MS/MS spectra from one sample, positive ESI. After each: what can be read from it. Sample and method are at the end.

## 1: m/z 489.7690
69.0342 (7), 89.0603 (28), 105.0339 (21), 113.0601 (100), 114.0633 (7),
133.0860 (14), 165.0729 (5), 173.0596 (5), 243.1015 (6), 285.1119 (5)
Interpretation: Low-mass fragments fit 113.0601 C6H9O2+, 89.0603 C4H9O2+, 69.0342 C4H5O+. Often a marker: 89.0603 (polyethylene glycol unit); isomers are possible. No formula scored well. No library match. Retention time: 16.2 min.

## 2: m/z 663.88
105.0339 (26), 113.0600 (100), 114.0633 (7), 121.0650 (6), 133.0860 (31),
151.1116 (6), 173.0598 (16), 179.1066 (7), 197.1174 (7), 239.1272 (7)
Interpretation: Low-mass fragments fit 121.0650 C8H9O+, 113.0600 C6H9O2+. No formula scored well. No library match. Retention time: 16.2 min.

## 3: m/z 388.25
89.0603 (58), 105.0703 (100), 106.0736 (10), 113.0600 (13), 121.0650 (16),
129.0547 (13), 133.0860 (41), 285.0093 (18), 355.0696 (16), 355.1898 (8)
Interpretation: Reads as siloxane background ion. This scan alone may not settle the call. Retention time: 16.2 min.

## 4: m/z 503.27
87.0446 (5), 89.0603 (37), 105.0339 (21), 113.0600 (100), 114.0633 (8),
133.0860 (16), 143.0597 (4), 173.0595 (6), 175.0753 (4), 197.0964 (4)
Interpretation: Low-mass fragments fit 113.0600 C6H9O2+, 89.0603 C4H9O2+. Often a marker: 89.0603 (polyethylene glycol unit); isomers are possible. No formula scored well. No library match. Retention time: 16.1 min.

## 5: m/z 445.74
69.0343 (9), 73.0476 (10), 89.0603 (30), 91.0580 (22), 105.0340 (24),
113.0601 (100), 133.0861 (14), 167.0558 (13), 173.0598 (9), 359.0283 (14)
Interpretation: Low-mass fragments fit 113.0601 C6H9O2+, 89.0603 C4H9O2+, 69.0343 C4H5O+. Often a marker: 89.0603 (polyethylene glycol unit); isomers are possible. No formula scored well. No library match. Retention time: 16.3 min.

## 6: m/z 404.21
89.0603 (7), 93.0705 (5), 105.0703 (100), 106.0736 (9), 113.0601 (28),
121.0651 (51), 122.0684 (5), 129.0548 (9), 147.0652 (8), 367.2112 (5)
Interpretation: Low-mass fragments fit 121.0651 C8H9O+, 113.0601 C6H9O2+, 105.0703 C8H9+, 93.0705 C7H9+, 89.0603 C4H9O2+. No formula scored well. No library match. Retention time: 16.3 min.

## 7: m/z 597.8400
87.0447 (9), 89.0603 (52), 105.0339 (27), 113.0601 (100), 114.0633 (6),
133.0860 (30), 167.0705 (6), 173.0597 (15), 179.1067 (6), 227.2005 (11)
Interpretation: Low-mass fragments fit 113.0601 C6H9O2+, 89.0603 C4H9O2+, 87.0447 C4H7O2+. Often a marker: 89.0603 (polyethylene glycol unit); isomers are possible. No formula scored well. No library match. Retention time: 16.3 min.

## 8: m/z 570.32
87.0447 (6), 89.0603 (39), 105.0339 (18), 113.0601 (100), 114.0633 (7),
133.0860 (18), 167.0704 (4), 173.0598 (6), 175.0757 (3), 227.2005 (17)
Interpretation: Low-mass fragments fit 113.0601 C6H9O2+, 89.0603 C4H9O2+, 87.0447 C4H7O2+. Often a marker: 89.0603 (polyethylene glycol unit); isomers are possible. No formula scored well. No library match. Retention time: 16.3 min.

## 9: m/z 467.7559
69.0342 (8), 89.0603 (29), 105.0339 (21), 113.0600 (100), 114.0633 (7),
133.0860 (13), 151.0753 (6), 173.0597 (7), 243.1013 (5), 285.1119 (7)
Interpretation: Low-mass fragments fit 113.0600 C6H9O2+, 89.0603 C4H9O2+, 69.0342 C4H5O+. Often a marker: 89.0603 (polyethylene glycol unit); isomers are possible. No formula scored well. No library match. Retention time: 16.2 min.

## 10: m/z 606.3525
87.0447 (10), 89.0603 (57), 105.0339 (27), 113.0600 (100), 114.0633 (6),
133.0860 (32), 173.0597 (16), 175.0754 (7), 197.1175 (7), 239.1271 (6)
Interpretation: Low-mass fragments fit 113.0600 C6H9O2+, 89.0603 C4H9O2+, 87.0447 C4H7O2+. Often a marker: 89.0603 (polyethylene glycol unit); isomers are possible. No formula scored well. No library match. Retention time: 16.2 min.

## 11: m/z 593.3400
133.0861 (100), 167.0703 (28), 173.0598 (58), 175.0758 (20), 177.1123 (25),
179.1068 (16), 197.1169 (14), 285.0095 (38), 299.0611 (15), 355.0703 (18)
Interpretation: No formula scored well. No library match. Retention time: 16.2 min.

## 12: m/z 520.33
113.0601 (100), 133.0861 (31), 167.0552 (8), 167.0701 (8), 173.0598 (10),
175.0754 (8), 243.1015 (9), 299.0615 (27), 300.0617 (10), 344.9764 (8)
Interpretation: Reads as siloxane background ion. This scan alone may not settle the call. Retention time: 16.2 min.

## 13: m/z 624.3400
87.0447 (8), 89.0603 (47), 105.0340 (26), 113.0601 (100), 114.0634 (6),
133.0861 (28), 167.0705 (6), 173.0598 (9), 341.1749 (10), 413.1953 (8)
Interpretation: Low-mass fragments fit 113.0601 C6H9O2+, 89.0603 C4H9O2+, 87.0447 C4H7O2+. Often a marker: 89.0603 (polyethylene glycol unit); isomers are possible. No formula scored well. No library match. Retention time: 16.3 min.

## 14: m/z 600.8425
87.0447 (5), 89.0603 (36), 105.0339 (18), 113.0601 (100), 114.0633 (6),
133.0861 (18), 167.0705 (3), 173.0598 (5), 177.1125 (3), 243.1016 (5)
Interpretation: Low-mass fragments fit 113.0601 C6H9O2+, 89.0603 C4H9O2+, 87.0447 C4H7O2+. Often a marker: 89.0603 (polyethylene glycol unit); isomers are possible. No formula scored well. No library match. Retention time: 16.1 min.

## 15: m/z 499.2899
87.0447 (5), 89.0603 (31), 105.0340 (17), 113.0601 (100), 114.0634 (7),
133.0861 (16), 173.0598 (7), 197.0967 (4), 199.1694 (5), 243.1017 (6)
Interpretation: Low-mass fragments fit 113.0601 C6H9O2+, 89.0603 C4H9O2+. Often a marker: 89.0603 (polyethylene glycol unit); isomers are possible. No formula scored well. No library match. Retention time: 16.3 min.

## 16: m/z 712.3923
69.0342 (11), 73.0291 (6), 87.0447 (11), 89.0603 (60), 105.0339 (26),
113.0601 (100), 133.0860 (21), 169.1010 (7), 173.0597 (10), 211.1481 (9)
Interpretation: Low-mass fragments fit 113.0601 C6H9O2+, 89.0603 C4H9O2+, 87.0447 C4H7O2+, 73.0291 C3H5O2+, 69.0342 C4H5O+. Often a marker: 89.0603 (polyethylene glycol unit); isomers are possible. No formula scored well. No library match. Retention time: 16.2 min.

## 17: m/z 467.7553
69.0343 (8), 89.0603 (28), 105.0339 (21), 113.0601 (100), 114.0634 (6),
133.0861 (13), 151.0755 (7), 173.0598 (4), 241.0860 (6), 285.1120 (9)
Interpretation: Low-mass fragments fit 113.0601 C6H9O2+, 89.0603 C4H9O2+, 69.0343 C4H5O+. Often a marker: 89.0603 (polyethylene glycol unit); isomers are possible. No formula scored well. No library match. Retention time: 16.1 min.

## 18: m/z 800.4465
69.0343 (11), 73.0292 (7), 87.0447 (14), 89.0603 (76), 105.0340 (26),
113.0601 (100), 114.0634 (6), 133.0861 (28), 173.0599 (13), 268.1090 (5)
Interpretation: Low-mass fragments fit 113.0601 C6H9O2+, 89.0603 C4H9O2+, 87.0447 C4H7O2+, 73.0292 C3H5O2+, 69.0343 C4H5O+. Often a marker: 89.0603 (polyethylene glycol unit); isomers are possible. No formula scored well. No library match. Retention time: 16.3 min.

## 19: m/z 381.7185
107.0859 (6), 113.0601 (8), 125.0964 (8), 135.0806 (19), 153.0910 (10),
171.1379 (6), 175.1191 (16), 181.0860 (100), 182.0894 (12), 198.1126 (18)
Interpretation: Low-mass fragments fit 125.0964 C8H13O+, 113.0601 C6H9O2+, 107.0859 C8H11+. No formula scored well. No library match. Retention time: 16.3 min.

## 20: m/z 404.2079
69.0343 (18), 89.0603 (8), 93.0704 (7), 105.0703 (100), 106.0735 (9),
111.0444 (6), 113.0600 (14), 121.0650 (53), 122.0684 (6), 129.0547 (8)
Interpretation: Low-mass fragments fit 121.0650 C8H9O+, 113.0600 C6H9O2+, 111.0444 C6H7O2+, 105.0703 C8H9+, 93.0704 C7H9+, 89.0603 C4H9O2+, 69.0343 C4H5O+. No formula scored well. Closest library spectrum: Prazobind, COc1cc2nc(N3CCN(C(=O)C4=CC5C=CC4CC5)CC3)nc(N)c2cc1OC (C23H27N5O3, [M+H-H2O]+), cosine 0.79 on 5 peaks; too weak to name it. Retention time: 16.1 min.

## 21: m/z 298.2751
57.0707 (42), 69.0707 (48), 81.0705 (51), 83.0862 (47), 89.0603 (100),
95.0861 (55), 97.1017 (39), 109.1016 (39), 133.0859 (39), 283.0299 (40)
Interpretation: Low-mass fragments fit 109.1016 C8H13+, 97.1017 C7H13+, 95.0861 C7H11+, 89.0603 C4H9O2+, 83.0862 C6H11+, 81.0705 C6H9+, 69.0707 C5H9+, 57.0707 C4H9+. Often a marker: 89.0603 (polyethylene glycol unit); isomers are possible. No formula scored well. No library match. Retention time: 16.3 min.

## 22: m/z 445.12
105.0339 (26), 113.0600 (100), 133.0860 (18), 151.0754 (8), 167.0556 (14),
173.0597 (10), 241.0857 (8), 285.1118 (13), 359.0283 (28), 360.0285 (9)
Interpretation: Reads as siloxane background ion. This scan alone may not settle the call. Retention time: 16.3 min.

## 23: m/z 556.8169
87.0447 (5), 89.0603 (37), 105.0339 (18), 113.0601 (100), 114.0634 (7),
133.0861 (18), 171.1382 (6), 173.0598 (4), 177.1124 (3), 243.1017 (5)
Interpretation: Low-mass fragments fit 113.0601 C6H9O2+, 89.0603 C4H9O2+. Often a marker: 89.0603 (polyethylene glycol unit); isomers are possible. No formula scored well. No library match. Retention time: 16.3 min.

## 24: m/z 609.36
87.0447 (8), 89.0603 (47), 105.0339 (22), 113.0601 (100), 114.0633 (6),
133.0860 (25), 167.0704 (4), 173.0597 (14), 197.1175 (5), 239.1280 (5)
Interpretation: Low-mass fragments fit 113.0601 C6H9O2+, 89.0603 C4H9O2+, 87.0447 C4H7O2+. Often a marker: 89.0603 (polyethylene glycol unit); isomers are possible. No formula scored well. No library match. Retention time: 16.2 min.

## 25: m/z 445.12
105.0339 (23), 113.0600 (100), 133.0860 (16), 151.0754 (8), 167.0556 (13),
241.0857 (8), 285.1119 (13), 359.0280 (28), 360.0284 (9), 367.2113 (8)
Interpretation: Reads as siloxane background ion. This scan alone may not settle the call. Retention time: 16.1 min.

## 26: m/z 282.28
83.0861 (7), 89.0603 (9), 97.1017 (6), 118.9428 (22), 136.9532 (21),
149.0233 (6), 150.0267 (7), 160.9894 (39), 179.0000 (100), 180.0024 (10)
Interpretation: Low-mass fragments fit 97.1017 C7H13+, 83.0861 C6H11+. No formula scored well. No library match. Retention time: 16.2 min.

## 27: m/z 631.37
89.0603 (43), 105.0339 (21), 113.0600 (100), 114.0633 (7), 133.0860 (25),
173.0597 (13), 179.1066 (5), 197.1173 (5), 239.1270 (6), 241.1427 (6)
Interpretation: Low-mass fragments fit 113.0600 C6H9O2+, 89.0603 C4H9O2+. Often a marker: 89.0603 (polyethylene glycol unit); isomers are possible. No formula scored well. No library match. Retention time: 16.2 min.

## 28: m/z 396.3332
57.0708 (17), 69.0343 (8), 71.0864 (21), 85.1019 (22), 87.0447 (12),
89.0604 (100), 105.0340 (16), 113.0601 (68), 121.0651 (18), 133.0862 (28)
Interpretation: Low-mass fragments fit 121.0651 C8H9O+, 113.0601 C6H9O2+, 89.0604 C4H9O2+, 87.0447 C4H7O2+, 85.1019 C6H13+, 71.0864 C5H11+, 69.0343 C4H5O+. Often a marker: 89.0604 (polyethylene glycol unit); isomers are possible. No formula scored well. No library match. Retention time: 16.3 min.

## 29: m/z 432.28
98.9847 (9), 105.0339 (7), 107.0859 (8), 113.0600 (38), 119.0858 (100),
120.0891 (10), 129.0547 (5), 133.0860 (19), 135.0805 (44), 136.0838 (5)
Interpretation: Low-mass fragments fit 119.0858 C9H11+, 113.0600 C6H9O2+, 107.0859 C8H11+. No formula scored well. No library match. Retention time: 16.2 min.

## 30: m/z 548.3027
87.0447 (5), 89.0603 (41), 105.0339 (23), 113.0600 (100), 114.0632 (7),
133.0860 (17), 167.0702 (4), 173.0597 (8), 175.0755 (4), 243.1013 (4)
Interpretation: Low-mass fragments fit 113.0600 C6H9O2+, 89.0603 C4H9O2+, 87.0447 C4H7O2+. Often a marker: 89.0603 (polyethylene glycol unit); isomers are possible. No formula scored well. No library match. Retention time: 16.1 min.

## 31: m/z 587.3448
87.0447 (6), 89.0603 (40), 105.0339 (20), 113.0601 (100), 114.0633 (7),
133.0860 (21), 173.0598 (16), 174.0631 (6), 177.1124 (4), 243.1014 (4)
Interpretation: Low-mass fragments fit 113.0601 C6H9O2+, 89.0603 C4H9O2+, 87.0447 C4H7O2+. Often a marker: 89.0603 (polyethylene glycol unit); isomers are possible. No formula scored well. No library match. Retention time: 16.1 min.

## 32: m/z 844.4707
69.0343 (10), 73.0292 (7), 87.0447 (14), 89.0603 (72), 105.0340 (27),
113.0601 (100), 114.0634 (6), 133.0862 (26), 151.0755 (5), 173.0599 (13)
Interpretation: Low-mass fragments fit 113.0601 C6H9O2+, 89.0603 C4H9O2+, 87.0447 C4H7O2+, 73.0292 C3H5O2+, 69.0343 C4H5O+. Often a marker: 89.0603 (polyethylene glycol unit); isomers are possible. No formula scored well. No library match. Retention time: 16.3 min.

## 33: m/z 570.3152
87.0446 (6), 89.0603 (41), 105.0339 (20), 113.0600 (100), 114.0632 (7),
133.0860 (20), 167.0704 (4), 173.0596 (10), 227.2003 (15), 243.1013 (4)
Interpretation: Low-mass fragments fit 113.0600 C6H9O2+, 89.0603 C4H9O2+, 87.0446 C4H7O2+. Often a marker: 89.0603 (polyethylene glycol unit); isomers are possible. No formula scored well. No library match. Retention time: 16.1 min.

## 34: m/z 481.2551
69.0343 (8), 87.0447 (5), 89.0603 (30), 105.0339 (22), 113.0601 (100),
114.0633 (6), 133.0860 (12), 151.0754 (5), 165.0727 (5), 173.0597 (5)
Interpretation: Low-mass fragments fit 113.0601 C6H9O2+, 89.0603 C4H9O2+, 87.0447 C4H7O2+, 69.0343 C4H5O+. Often a marker: 89.0603 (polyethylene glycol unit); isomers are possible. No formula scored well. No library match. Retention time: 16.1 min.

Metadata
Sample origin: Theonella swinhoei
Instrument: Q Exactive
Study design: Extracts of Theonella swinhoei (white chemotype) sponges from Israel and Japan were analysed by LC-MS to study production of theonellamide peptides. Runs cover whole sponge, separated cell fractions and different extraction or acquisition settings.
Preparation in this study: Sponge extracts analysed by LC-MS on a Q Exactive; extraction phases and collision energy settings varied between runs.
Dataset: Theonella swinhoei (white chemotype)
